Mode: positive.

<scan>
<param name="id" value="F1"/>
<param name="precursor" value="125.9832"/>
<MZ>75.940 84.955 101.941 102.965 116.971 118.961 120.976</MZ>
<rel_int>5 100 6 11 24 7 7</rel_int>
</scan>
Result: Reads as calcium adduct ion (CaC3H4NO2+). Observed at 14.7 min.

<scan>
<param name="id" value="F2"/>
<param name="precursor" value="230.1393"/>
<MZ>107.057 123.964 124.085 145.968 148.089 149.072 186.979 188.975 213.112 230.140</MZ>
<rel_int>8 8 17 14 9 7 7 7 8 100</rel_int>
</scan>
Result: Ion formula C12H16N5+; adduct and structure open. A better scan would help confirm this. Observed at 14.7 min.

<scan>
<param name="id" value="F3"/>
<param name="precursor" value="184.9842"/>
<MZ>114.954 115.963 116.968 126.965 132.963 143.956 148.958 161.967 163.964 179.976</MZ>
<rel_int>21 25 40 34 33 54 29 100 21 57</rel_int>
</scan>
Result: Likely inorganic or metal-containing ion. A better scan would help confirm this. Observed at 14.7 min.

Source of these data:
Organism or sample type: Citrus sinensis
MS platform: maXis 4G
Extract: ethanol (100%)
Material: leaf
Title: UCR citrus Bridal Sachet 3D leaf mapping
